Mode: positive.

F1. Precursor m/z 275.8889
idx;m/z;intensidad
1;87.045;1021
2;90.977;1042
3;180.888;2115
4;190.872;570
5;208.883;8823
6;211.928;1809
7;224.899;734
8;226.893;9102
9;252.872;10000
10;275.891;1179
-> Reads as inorganic or metal-containing ion. RT = 664 s

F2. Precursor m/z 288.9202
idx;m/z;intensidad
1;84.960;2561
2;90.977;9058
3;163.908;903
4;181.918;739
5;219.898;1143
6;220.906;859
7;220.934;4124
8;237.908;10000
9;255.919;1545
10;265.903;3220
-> Reads as inorganic or metal-containing ion. RT = 614 s

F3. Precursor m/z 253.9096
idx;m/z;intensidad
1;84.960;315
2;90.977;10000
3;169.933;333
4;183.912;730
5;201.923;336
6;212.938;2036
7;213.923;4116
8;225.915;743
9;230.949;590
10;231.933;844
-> Reads as inorganic or metal-containing ion. RT = 569 s

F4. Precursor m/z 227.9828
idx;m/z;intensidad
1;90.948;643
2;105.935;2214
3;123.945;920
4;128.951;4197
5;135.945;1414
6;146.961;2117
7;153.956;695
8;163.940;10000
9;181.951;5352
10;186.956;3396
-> Reads as inorganic or metal-containing ion. RT = 621 s

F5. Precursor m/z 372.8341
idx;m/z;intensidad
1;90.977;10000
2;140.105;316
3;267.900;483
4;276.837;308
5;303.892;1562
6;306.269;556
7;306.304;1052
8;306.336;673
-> Reads as inorganic or metal-containing ion. RT = 578 s

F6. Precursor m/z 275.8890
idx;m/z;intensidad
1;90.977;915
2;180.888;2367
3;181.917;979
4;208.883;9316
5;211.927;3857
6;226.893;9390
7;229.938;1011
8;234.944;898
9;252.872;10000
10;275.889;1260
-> Reads as inorganic or metal-containing ion. RT = 597 s

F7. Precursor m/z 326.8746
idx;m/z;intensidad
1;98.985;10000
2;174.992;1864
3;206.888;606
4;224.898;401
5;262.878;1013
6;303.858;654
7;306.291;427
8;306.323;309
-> Reads as inorganic or metal-containing ion. RT = 558 s

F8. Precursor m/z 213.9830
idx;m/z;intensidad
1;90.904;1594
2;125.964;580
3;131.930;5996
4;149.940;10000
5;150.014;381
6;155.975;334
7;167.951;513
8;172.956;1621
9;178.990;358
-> Reads as inorganic or metal-containing ion. RT = 543 s

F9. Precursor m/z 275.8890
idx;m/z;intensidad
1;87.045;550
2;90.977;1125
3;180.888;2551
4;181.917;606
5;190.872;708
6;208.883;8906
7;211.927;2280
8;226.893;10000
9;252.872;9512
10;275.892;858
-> Reads as inorganic or metal-containing ion. RT = 623 s

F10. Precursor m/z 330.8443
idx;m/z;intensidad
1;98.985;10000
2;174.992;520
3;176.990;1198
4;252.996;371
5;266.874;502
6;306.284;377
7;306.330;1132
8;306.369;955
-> Reads as inorganic or metal-containing ion. RT = 660 s

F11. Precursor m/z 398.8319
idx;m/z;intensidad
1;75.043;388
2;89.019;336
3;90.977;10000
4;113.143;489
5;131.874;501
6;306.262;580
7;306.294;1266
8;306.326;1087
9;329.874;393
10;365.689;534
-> Reads as inorganic or metal-containing ion. This scan alone may not settle the call. RT = 564 s

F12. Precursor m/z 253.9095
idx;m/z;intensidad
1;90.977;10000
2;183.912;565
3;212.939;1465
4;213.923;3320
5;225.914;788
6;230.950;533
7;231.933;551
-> Reads as inorganic or metal-containing ion. RT = 605 s

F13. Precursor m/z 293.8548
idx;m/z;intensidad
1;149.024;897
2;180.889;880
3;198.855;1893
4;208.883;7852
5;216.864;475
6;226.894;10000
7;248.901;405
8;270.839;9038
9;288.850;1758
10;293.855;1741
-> Reads as inorganic or metal-containing ion. RT = 571 s

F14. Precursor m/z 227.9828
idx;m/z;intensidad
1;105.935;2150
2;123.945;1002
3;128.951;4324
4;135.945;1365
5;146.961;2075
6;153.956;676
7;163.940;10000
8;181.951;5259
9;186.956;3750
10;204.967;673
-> Reads as inorganic or metal-containing ion. RT = 562 s

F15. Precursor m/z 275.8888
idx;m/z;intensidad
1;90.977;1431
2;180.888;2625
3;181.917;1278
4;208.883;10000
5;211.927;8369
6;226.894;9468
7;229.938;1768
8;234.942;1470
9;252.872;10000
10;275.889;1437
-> Reads as inorganic or metal-containing ion. RT = 567 s

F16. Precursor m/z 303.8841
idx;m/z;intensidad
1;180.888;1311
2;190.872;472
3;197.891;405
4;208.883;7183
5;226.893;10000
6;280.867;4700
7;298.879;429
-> Reads as inorganic or metal-containing ion. RT = 621 s

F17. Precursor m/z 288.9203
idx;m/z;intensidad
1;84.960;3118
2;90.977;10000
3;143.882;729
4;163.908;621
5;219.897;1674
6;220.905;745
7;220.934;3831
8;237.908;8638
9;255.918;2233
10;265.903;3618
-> Reads as inorganic or metal-containing ion. RT = 634 s

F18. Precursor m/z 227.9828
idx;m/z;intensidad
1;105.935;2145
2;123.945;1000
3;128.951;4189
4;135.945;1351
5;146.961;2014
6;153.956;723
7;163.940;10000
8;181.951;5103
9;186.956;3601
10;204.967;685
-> Reads as inorganic or metal-containing ion. RT = 593 s

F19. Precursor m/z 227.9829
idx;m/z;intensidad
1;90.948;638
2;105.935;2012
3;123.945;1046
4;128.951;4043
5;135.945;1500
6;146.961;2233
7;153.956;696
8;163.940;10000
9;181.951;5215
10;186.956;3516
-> Reads as inorganic or metal-containing ion. RT = 653 s

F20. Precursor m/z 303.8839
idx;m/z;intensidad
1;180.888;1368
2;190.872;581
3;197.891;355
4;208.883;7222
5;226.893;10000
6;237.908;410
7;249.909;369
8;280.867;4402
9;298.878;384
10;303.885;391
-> Reads as inorganic or metal-containing ion. RT = 565 s

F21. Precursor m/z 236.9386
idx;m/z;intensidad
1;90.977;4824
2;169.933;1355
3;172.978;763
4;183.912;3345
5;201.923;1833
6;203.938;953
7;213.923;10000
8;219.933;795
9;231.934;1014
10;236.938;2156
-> Reads as inorganic or metal-containing ion. RT = 615 s

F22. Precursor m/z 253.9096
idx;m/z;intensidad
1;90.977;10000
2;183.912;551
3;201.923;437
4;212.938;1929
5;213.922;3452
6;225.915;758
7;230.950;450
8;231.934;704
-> Reads as inorganic or metal-containing ion. RT = 646 s

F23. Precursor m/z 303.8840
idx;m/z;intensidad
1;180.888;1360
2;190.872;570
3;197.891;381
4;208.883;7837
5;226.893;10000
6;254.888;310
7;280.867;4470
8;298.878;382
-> Reads as inorganic or metal-containing ion. RT = 585 s

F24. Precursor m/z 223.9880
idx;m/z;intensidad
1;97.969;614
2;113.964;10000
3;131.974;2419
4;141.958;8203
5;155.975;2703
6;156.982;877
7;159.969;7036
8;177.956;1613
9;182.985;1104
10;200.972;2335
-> Reads as inorganic or metal-containing ion. RT = 547 s

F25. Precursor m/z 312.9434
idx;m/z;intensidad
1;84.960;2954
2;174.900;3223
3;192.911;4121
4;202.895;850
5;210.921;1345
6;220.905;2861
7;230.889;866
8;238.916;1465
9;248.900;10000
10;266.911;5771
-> Reads as inorganic or metal-containing ion. RT = 554 s

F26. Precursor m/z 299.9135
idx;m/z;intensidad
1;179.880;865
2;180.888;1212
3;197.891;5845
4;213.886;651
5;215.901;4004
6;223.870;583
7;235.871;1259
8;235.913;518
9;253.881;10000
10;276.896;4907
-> Reads as inorganic or metal-containing ion. RT = 550 s

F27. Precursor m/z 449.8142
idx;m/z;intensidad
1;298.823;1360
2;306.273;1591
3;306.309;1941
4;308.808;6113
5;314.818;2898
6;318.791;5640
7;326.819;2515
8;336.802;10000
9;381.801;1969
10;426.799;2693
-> Reads as inorganic or metal-containing ion. RT = 563 s

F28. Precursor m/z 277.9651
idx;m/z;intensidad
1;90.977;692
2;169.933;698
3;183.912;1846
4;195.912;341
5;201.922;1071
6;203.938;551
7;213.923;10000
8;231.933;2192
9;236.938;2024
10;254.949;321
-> Reads as inorganic or metal-containing ion. RT = 565 s

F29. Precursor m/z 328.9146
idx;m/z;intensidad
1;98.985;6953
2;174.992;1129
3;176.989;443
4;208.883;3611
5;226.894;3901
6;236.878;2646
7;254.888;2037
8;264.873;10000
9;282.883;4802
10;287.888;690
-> Reads as inorganic or metal-containing ion. RT = 544 s

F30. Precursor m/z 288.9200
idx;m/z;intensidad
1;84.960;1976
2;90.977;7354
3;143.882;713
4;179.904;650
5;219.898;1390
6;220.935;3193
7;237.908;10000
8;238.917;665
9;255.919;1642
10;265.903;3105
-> Reads as inorganic or metal-containing ion. RT = 583 s

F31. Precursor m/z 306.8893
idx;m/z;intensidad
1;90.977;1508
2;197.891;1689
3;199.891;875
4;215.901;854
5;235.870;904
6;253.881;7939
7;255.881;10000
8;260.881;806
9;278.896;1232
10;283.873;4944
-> Reads as inorganic or metal-containing ion. RT = 556 s

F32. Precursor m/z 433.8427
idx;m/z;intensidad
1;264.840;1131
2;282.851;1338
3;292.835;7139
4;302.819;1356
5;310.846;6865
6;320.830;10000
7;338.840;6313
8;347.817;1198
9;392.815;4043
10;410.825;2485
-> Reads as inorganic or metal-containing ion. RT = 570 s

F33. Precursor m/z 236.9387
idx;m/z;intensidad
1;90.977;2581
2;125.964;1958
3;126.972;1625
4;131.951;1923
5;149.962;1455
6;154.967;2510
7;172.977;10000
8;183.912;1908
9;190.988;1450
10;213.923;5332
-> Reads as inorganic or metal-containing ion. RT = 553 s

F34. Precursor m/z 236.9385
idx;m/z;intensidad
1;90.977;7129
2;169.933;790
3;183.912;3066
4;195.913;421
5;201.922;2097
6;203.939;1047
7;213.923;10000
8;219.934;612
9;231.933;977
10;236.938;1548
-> Reads as inorganic or metal-containing ion. RT = 656 s

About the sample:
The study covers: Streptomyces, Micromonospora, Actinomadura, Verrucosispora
Acquired on: Q Exactive
Study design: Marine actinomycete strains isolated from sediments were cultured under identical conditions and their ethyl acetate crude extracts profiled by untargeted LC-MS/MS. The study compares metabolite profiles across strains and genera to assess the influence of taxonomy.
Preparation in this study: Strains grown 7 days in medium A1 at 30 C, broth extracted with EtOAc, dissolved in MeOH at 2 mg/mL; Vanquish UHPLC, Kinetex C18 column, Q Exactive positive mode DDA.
This injection: time: 7 days; method: Q Exactive, C18, positive mode; extract: ethyl acetate; material: bacterial culture crude extract; strain: PTE-060; medium: medium A1
Data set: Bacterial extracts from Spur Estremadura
Tags: Spur Estremadura, Bacteria, Marine bacteria
